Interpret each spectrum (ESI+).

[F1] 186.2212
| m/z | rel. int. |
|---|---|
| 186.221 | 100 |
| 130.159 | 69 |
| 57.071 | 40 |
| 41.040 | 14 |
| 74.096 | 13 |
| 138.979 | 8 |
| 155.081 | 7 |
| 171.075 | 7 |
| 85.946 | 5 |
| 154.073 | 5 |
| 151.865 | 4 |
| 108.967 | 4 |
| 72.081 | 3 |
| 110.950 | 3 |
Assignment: Tentative composition C12H28N+. This spectrum alone may not be enough to confirm it. Confidence 0.84.
Peak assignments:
  72.081 = C4H10N+
  74.096 = C4H12N+
  130.159 = C8H20N+ (C4H8 lost)
  186.221 = precursor

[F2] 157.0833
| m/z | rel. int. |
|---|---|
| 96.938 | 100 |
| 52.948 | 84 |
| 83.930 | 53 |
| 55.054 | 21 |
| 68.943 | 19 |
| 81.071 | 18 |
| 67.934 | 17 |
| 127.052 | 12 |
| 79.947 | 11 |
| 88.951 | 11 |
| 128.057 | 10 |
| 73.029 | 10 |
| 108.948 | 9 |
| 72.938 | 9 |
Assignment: Reads as inorganic or metal-containing ion. Confidence 0.80.

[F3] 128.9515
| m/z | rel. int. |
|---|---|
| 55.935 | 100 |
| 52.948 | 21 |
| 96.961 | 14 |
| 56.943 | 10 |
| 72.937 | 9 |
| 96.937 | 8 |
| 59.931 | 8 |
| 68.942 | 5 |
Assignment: Reads as inorganic or metal-containing ion. Confidence 0.80.

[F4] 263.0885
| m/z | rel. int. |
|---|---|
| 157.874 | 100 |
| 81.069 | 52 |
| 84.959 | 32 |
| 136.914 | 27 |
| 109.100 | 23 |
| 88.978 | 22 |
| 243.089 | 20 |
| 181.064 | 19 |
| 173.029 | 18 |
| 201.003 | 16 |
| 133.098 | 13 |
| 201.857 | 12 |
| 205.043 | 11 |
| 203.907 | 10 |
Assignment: Small ions: 109.100 C8H13+, 81.069 C6H9+. No confident formula. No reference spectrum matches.

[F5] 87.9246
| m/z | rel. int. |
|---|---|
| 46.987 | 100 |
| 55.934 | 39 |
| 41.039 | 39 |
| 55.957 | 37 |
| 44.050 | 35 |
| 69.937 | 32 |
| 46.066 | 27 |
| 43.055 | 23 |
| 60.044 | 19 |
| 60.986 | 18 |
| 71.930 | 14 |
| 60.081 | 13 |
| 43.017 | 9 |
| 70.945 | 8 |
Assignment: No confident formula. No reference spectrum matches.

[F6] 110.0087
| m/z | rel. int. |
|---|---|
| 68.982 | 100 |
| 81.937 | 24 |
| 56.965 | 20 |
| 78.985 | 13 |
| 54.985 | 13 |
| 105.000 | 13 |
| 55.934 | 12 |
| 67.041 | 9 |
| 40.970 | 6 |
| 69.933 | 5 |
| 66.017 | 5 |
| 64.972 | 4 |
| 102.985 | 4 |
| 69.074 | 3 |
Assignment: Reads as inorganic or metal-containing ion. Confidence 0.80.

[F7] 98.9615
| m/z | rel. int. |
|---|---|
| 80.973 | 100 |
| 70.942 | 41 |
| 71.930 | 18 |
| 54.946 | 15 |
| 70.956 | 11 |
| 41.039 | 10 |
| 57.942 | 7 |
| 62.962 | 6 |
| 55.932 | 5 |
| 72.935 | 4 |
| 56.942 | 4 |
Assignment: Reads as inorganic or metal-containing ion. Confidence 0.80.

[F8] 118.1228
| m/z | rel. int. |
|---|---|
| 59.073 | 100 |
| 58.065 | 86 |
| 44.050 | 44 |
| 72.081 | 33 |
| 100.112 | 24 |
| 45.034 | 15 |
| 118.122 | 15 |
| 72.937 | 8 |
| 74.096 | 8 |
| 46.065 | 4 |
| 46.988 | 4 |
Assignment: [M+H]+ of C6H15NO, probably N,N-Diethylethanolamine, CCN(CC)CCO. Confidence 0.80.
Structure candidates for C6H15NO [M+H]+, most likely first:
  80% N,N-Diethylethanolamine, CCN(CC)CCO
  20% other
Peak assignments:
  44.050 = C2H6N+ (C4H10O lost)
  45.034 = C2H5O+ (C4H11N lost)
  46.065 = C2H8N+ (C4H8O lost)
  58.065 = C3H8N+ (C3H8O lost)
  72.081 = C4H10N+ (C2H6O lost)
  74.096 = C4H12N+ (C2H4O lost)
  100.112 = C6H14N+ (H2O lost)
  118.122 = precursor

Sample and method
Organism or sample type: Homo sapiens
MS platform: 6545 Q-TOF LC/MS
Project: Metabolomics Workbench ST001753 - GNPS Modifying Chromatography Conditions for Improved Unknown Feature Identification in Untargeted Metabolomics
